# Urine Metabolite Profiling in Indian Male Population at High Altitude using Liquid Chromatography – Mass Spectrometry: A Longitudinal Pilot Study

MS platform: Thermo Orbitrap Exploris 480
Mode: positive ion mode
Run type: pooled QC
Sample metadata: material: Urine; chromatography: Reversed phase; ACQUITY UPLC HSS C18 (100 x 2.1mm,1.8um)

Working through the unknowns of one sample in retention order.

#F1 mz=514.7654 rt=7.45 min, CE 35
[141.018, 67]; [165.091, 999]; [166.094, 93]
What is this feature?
By mass alone: 165.091 C10H13O2+, 141.018 C6H5O4+. Formula: undetermined. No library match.

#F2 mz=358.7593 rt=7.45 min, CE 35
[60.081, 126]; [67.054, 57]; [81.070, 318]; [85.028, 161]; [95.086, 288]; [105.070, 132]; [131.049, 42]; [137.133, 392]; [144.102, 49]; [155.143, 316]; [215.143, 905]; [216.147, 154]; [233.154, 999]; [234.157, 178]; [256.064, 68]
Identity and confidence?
By mass alone: 155.143 C10H19O+, 137.133 C10H17+, 105.070 C8H9+, 95.086 C7H11+, 85.028 C4H5O2+, 81.070 C6H9+, 67.054 C5H7+, 60.081 C3H10N+. Possible markers: 85.028 (the acylcarnitine marker). Formula: undetermined. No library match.

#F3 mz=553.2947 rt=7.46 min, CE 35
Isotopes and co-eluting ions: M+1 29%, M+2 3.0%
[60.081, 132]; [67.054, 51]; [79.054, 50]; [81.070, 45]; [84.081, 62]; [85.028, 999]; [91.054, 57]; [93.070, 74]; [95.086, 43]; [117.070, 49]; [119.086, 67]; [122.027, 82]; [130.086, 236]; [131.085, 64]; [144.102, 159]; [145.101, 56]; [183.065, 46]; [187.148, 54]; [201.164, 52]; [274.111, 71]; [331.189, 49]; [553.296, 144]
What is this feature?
Formula candidates: C28H45N2O7S+ (96% of fragment height). Under C28H45N2O7S+: fragments: 274.111 C12H20NO4S+, 201.164 C15H21+, 187.148 C14H19+, 183.065 C9H11O4+, 145.101 C11H13+, 144.102 C7H14NO2+, 131.085 C10H11+, 130.086 C6H12NO2+, 122.027 C3H8NO2S+, 119.086 C9H11+, 117.070 C9H9+, 95.086 C7H11+, 93.070 C7H9+, 91.054 C7H7+, 85.028 C4H5O2+, 84.081 C5H10N+, 81.070 C6H9+, 79.054 C6H7+, 67.054 C5H7+, 60.081 C3H10N+. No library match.

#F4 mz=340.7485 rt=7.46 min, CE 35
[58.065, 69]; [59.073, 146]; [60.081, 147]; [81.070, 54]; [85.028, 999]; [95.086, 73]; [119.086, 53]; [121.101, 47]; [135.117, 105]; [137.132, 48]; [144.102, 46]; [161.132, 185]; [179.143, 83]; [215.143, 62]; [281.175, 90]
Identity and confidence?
By mass alone: 135.117 C10H15+, 119.086 C9H11+, 95.086 C7H11+, 85.028 C4H5O2+, 81.070 C6H9+, 60.081 C3H10N+, 58.065 C3H8N+. Possible markers: 85.028 (the acylcarnitine marker). Formula: undetermined. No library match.

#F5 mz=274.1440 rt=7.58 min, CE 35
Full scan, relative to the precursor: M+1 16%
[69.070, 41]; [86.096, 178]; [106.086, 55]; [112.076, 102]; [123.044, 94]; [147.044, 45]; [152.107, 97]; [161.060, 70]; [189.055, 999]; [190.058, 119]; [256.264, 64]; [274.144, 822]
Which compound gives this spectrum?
[M+H]+ of C16H19NO3; best candidate, uncertain: O=C(C=CC=Cc1ccc(O)c(O)c1)N1CCCCC1. (p = 0.65).
Structure candidates for C16H19NO3 [M+H]+, most likely first: O=C(C=CC=Cc1ccc(O)c(O)c1)N1CCCCC1 0.65; not listed 0.35
Fragment ions: 69.070: C5H9+; 86.096: C5H12N+; 106.086: C4H12NO2+; 112.076: C6H10NO+; 123.044: C7H7O2+; 147.044: C9H7O2+; 152.107: C9H14NO+; 161.060: C10H9O2+; 189.055: C11H9O3+ loss of C5H11N; 274.144: precursor

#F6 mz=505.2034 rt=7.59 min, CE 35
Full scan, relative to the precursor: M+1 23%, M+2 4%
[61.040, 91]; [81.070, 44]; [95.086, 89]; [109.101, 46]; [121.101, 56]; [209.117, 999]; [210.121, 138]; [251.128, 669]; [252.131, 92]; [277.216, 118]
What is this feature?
Formula candidates: C21H33N2O12+ (100% of fragment height). Under C21H33N2O12+: assigned ions: 277.216 C18H29O2+, 251.128 C14H19O4+, 209.117 C12H17O3+, 121.101 C9H13+, 109.101 C8H13+, 95.086 C7H11+, 81.070 C6H9+. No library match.

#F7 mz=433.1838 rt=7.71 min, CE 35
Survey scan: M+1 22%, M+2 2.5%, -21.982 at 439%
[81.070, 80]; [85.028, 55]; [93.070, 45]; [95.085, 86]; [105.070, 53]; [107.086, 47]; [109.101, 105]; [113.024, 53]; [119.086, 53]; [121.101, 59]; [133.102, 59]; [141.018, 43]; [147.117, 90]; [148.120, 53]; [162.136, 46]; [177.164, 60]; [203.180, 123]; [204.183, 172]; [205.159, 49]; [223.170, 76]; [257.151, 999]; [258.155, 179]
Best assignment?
Tentative composition C21H30NaO8+. (p = 0.63).
Fragment ions: 81.070: C6H9+; 85.028: C4H5O2+; 93.070: C7H9+; 95.085: C7H11+; 105.070: C8H9+; 107.086: C8H11+; 109.101: C8H13+; 113.024: C5H5O3+; 119.086: C9H11+; 121.101: C9H13+; 133.102: C10H13+; 141.018: C6H5O4+; 147.117: C11H15+; 177.164: C13H21+; 203.180: C15H23+; 205.159: C14H21O+; 223.170: C14H23O2+; 257.151: C15H22NaO2+

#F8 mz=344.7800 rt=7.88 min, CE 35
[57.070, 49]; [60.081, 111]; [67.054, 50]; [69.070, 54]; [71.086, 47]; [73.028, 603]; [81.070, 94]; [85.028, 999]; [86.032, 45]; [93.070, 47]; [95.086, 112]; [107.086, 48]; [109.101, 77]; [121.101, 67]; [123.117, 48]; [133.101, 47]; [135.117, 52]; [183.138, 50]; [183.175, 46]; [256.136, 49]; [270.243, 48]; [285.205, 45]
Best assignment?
By mass alone: 135.117 C10H15+, 121.101 C9H13+, 109.101 C8H13+, 95.086 C7H11+, 85.028 C4H5O2+, 81.070 C6H9+, 73.028 C3H5O2+, 69.070 C5H9+, 60.081 C3H10N+. Possible markers: 85.028 (the acylcarnitine marker). Formula: undetermined. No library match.
